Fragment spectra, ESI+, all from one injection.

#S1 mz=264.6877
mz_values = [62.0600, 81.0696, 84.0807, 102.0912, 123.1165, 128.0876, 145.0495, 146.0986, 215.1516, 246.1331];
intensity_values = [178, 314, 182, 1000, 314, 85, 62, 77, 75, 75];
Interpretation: Fragments with one fitting formula: 62.0600 C2H8NO+. Formula: undetermined. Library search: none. The spectrum may be mixed. Retention 3.9 min. Energy setting: 50.

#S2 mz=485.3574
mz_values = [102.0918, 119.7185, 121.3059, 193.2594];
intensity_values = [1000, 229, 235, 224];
assignment = ["C5H12NO+", "", "", ""]
Interpretation: Tentatively CC1(C)CC(OC(=O)CCC(=O)OC2CC(C)(C)N(CCO)C(C)(C)C2)CC(C)(C)N1CCO (C26H48N2O6, [M+H]+). This scan alone may not settle the call. Retention 4.9 min. Energy setting: 50.
Structure candidates for C26H48N2O6 [M+H]+, most likely first: 0.60 CC1(C)CC(OC(=O)CCC(=O)OC2CC(C)(C)N(CCO)C(C)(C)C2)CC(C)(C)N1CCO; 0.04 CCON1C(C)(C)CC(OC(=O)CCC(=O)OC2CC(C)(C)N(OCC)C(C)(C)C2)CC1(C)C; 0.36 not listed

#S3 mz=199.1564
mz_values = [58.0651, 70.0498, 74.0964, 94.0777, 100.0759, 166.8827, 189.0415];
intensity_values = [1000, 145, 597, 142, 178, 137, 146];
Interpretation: Fragments with one fitting formula: 100.0759 C5H10NO+, 74.0964 C4H12N+, 58.0651 C3H8N+. Formula: undetermined. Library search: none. Retention 3.6 min. Energy setting: 50.

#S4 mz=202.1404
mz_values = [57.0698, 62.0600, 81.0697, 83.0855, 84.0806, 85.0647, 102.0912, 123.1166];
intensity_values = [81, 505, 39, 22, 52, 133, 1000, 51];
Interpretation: Fragments with one fitting formula: 62.0600 C2H8NO+. Formula: undetermined. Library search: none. The spectrum may be mixed. Retention 3.1 min. Energy setting: 50.

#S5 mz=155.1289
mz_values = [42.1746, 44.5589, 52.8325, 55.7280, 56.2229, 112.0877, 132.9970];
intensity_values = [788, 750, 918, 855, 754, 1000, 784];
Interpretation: Composition C7H15N4+; not identified further. This scan alone may not settle the call. Much of the strong signal is not assigned to this ion. Retention 4.4 min. Energy setting: 50.

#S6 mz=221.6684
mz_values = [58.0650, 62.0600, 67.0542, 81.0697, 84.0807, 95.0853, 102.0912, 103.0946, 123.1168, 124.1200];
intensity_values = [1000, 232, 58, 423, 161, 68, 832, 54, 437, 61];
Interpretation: Formula: undetermined. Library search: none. The spectrum may be mixed. Retention 3.9 min. Energy setting: 50.

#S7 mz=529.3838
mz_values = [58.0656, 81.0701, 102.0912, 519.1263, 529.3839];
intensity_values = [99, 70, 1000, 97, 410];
assignment = ["C3H8N+", "C6H9+", "C5H12NO+", "", "precursor"]
Interpretation: Tentative composition C28H53N2O7+. Retention 3.7 min. Energy setting: 50.
Structure candidates for C28H52N2O7 [M+H]+, most likely first: 0.16 CCC1OC(=O)C(C)C(=O)C(C)C(C)C(C)(OC)CC(C)C(=NCOCCN(C)C)C(C)C(O)C1(C)O; 0.84 not listed

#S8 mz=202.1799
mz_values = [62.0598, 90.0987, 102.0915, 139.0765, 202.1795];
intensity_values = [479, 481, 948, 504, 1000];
assignment = ["C2H8NO+", "", "C5H12NO+", "", "precursor"]
Interpretation: Likely 4-Hydroxy-1-(2-hydroxyethyl)-2,2,6,6-tetramethylpiperidine, CC1(C)CC(O)CC(C)(C)N1CCO (C11H23NO2, [M+H]+). The spectrum may be mixed. Retention 5.3 min. Energy setting: 50.
Structure candidates for C11H23NO2 [M+H]+, most likely first: 0.71 4-Hydroxy-1-(2-hydroxyethyl)-2,2,6,6-tetramethylpiperidine, CC1(C)CC(O)CC(C)(C)N1CCO; 0.03 1-(methoxymethyl)-2,2,6,6-tetramethylpiperidin-4-ol, COCN1C(C)(C)CC(O)CC1(C)C; 0.26 not listed

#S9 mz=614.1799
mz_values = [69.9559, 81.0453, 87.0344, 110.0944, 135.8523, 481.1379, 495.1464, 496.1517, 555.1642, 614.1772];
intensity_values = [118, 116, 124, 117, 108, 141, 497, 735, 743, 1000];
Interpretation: Formula: undetermined. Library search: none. Retention 5.6 min. Energy setting: 50.

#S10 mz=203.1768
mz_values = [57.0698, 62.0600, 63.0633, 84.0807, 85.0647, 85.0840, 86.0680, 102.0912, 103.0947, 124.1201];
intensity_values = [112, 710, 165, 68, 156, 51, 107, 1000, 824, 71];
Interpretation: Possibly a dimer of the ion at 102.0912. Fragments with one fitting formula: 102.0912 C5H12NO+, 85.0647 C5H9O+, 84.0807 C5H10N+, 62.0600 C2H8NO+, 57.0698 C4H9+. Formula: undetermined. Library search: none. The spectrum may be mixed. Retention 3.0 min. Energy setting: 50.

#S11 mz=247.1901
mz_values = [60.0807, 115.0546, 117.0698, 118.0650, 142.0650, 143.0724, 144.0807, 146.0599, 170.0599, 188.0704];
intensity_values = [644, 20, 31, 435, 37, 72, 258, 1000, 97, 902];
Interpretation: Fragments with one fitting formula: 144.0807 C10H10N+, 118.0650 C8H8N+, 60.0807 C3H10N+. Formula: undetermined. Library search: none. The spectrum may be mixed. Retention 3.1 min. Energy setting: 50.

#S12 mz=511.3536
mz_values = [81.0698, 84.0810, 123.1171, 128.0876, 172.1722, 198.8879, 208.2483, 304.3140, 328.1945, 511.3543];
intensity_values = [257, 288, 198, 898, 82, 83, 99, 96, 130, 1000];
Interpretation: Fragments with one fitting formula: 123.1171 C9H15+, 84.0810 C5H10N+, 81.0698 C6H9+. Often a marker: 84.0810 (lysine or pipecolate immonium); isomers are possible. Formula: undetermined. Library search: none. Retention 4.0 min. Energy setting: 50.

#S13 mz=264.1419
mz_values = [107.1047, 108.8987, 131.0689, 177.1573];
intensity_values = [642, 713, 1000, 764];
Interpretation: Composition C14H19N2O3+; not identified further. The selected precursor is its M+1 isotope peak. Retention 3.4 min. Energy setting: 50.

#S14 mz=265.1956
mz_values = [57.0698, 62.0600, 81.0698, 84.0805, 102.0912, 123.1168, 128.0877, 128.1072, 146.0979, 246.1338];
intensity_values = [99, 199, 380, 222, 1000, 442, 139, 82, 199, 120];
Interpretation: Fragments with one fitting formula: 102.0912 C5H12NO+, 81.0698 C6H9+, 62.0600 C2H8NO+, 57.0698 C4H9+. Formula: undetermined. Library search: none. The spectrum may be mixed. Retention 4.1 min. Energy setting: 50.

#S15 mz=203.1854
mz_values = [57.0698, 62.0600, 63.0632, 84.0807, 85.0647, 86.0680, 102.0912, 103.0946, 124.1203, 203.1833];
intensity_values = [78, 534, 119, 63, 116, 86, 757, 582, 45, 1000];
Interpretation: Fragments with one fitting formula: 102.0912 C5H12NO+, 84.0807 C5H10N+, 62.0600 C2H8NO+. Formula: undetermined. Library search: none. Retention 3.1 min. Energy setting: 50.

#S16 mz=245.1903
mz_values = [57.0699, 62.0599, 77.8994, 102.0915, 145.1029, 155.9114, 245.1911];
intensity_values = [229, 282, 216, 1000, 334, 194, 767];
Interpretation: Fragments with one fitting formula: 57.0699 C4H9+. Formula: undetermined. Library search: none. Retention 3.1 min. Energy setting: 50.

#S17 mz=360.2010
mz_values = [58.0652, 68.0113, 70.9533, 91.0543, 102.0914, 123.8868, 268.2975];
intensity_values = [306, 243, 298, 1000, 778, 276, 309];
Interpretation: Fragments with one fitting formula: 102.0914 C5H12NO+, 91.0543 C7H7+, 58.0652 C3H8N+. Often a marker: 91.0543 (benzyl or tropylium); isomers are possible. Formula: undetermined. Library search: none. Retention 3.9 min. Energy setting: 50.

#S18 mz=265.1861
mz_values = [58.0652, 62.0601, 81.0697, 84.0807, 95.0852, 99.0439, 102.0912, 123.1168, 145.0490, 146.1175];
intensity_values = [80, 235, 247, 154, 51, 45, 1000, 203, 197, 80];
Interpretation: Fragments with one fitting formula: 146.1175 C7H16NO2+, 102.0912 C5H12NO+, 84.0807 C5H10N+, 62.0601 C2H8NO+, 58.0652 C3H8N+. Often a marker: 84.0807 (lysine or pipecolate immonium); isomers are possible. Formula candidates: C10H25N4O4+ (score 0.27, explains 93%). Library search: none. The spectrum may be mixed. Retention 3.4 min. Energy setting: 50.

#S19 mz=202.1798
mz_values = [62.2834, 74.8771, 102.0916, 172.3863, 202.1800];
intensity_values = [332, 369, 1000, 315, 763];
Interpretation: Composition C11H24NO2+; not identified further. This scan alone may not settle the call. Retention 4.6 min. Energy setting: 50.

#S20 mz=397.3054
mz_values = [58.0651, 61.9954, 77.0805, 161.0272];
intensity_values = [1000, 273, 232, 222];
assignment = ["C3H8N+", "", "", ""]
Interpretation: Tentative composition C22H41N2O4+. Retention 3.8 min. Energy setting: 50.
Structure candidates for C22H40N2O4 [M+H]+, most likely first: 0.28 bis(2,2,6,6-tetramethylpiperidin-4-yl) butanedioate, CC1(C)CC(OC(=O)CCC(=O)OC2CC(C)(C)NC(C)(C)C2)CC(C)(C)N1; 0.72 not listed

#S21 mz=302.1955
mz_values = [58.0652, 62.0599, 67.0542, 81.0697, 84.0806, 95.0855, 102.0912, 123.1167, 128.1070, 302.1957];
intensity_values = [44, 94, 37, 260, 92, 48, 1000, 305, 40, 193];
assignment = ["C3H8N+", "C2H8NO+", "", "C6H9+", "C5H10N+", "C7H11+", "C5H12NO+", "C9H15+", "", "precursor"]
Interpretation: Tentatively CC1(C)CC(OC(=O)CCC(=O)O)CC(C)(C)N1CCO (C15H27NO5, [M+H]+). Retention 3.8 min. Energy setting: 50.
Structure candidates for C15H27NO5 [M+H]+, most likely first: 0.64 CC1(C)CC(OC(=O)CCC(=O)O)CC(C)(C)N1CCO; 0.05 CC1(C)CC(O)CC(C)(C)N1CCOC(=O)CCC(=O)O; 0.04 CCON1C(C)(C)CC(OC(=O)CCC(=O)O)CC1(C)C; 0.03 CC(O)N1C(C)(C)CC(OC(=O)CCC(=O)O)CC1(C)C; 0.24 not listed

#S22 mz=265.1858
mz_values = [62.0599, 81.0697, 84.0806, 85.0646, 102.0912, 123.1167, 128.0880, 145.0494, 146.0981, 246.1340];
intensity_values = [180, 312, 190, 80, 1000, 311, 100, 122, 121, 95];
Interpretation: Fragments with one fitting formula: 102.0912 C5H12NO+, 84.0806 C5H10N+, 62.0599 C2H8NO+. Often a marker: 84.0806 (lysine or pipecolate immonium); isomers are possible. Formula: undetermined. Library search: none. The spectrum may be mixed. Retention 3.9 min. Energy setting: 50.

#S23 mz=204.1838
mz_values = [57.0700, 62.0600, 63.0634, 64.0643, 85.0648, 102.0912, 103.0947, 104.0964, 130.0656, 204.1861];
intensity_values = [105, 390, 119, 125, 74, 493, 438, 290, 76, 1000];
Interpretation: Formula: undetermined. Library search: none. Retention 3.0 min. Energy setting: 50.

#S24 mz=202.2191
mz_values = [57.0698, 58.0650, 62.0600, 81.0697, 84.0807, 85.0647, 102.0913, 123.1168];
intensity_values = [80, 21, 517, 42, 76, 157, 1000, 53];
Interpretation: Formula: undetermined. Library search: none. The spectrum may be mixed. Retention 3.0 min. Energy setting: 50.

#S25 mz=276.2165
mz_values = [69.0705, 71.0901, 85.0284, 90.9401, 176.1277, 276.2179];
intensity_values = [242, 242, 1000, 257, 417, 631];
assignment = ["C5H9+", "", "C4H5O2+", "", "C8H18NO3+", "precursor"]
Interpretation: Tentative composition C14H30NO4+. Retention 3.1 min. Energy setting: 50.

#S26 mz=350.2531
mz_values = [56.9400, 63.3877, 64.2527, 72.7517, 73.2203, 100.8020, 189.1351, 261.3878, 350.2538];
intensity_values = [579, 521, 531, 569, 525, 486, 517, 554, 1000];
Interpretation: Tentative composition C17H36NO6+. Another ion of the same compound would help confirm this. Much of the strong signal is not assigned to this ion. Retention 4.2 min. Energy setting: 50.

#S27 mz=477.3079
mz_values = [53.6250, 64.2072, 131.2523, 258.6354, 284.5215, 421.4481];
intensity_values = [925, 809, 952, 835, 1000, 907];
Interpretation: Tentative composition C20H46NO11+. The selected precursor is its M+1 isotope peak. Retention 3.9 min. Energy setting: 50.

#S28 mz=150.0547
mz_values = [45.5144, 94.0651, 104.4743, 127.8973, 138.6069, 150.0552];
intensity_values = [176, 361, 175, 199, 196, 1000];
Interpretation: Composition C8H8NO2+; not identified further. This scan alone may not settle the call. Retention 3.2 min. Energy setting: 50.

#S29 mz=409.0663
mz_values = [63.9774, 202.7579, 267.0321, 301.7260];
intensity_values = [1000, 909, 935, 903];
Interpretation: Likely inorganic or metal-containing ion. Retention 5.0 min. Energy setting: 50.

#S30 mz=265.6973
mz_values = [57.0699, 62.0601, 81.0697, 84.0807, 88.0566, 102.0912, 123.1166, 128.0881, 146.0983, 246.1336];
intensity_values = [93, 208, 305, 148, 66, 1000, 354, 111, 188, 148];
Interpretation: Fragments with one fitting formula: 62.0601 C2H8NO+, 57.0699 C4H9+. Formula: undetermined. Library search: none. The spectrum may be mixed. Retention 4.1 min. Energy setting: 50.

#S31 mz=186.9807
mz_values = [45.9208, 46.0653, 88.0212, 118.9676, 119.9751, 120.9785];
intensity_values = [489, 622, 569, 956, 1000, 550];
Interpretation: Likely inorganic or metal-containing ion. Retention 3.7 min. Energy setting: 50.

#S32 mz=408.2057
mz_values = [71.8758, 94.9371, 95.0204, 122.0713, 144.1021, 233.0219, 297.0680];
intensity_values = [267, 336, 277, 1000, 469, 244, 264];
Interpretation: Fragments with one fitting formula: 144.1021 C7H14NO2+, 122.0713 C6H8N3+. Formula: undetermined. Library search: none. Retention 5.5 min. Energy setting: 50.

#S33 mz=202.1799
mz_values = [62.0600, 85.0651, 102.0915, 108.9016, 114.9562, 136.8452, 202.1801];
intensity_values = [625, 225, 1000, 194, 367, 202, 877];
assignment = ["C2H8NO+", "C5H9O+", "C5H12NO+", "", "", "", "precursor"]
Interpretation: Likely 4-Hydroxy-1-(2-hydroxyethyl)-2,2,6,6-tetramethylpiperidine, CC1(C)CC(O)CC(C)(C)N1CCO (C11H23NO2, [M+H]+). Class: Piperidines. Retention 4.1 min. Energy setting: 50.
Structure candidates for C11H23NO2 [M+H]+, most likely first: 0.75 4-Hydroxy-1-(2-hydroxyethyl)-2,2,6,6-tetramethylpiperidine, CC1(C)CC(O)CC(C)(C)N1CCO; 0.04 1-(2-hydroxyethyl)-2,2,5,6-tetramethylpiperidin-4-ol, CC1C(O)CC(C)(C)N(CCO)C1C; 0.04 1-(2-hydroxyethyl)-2,2,5,5-tetramethylpiperidin-4-ol, CC1(C)CN(CCO)C(C)(C)CC1O; 0.17 not listed

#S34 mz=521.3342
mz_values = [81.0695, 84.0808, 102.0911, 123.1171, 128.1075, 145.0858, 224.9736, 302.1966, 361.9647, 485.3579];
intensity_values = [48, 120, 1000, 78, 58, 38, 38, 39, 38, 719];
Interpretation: Neutral losses: HCl to 485.3579. Fragments with one fitting formula: 123.1171 C9H15+, 102.0911 C5H12NO+, 84.0808 C5H10N+. Formula candidates: C26H50ClN2O6+ (score 0.12, explains 88%). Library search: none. Retention 3.8 min. Energy setting: 50.

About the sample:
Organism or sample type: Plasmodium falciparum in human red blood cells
Acquired on: Thermo Orbitrap Exploris 240
Sample: material: red blood cells; strain: PfD7-GFP; treatment: vehicle (DMSO); time: 8 h; health: infected; chromatography: HILIC; Atlantis Premier BEH Z-HILIC (100 x 2.1mm, 1.7um)
Project: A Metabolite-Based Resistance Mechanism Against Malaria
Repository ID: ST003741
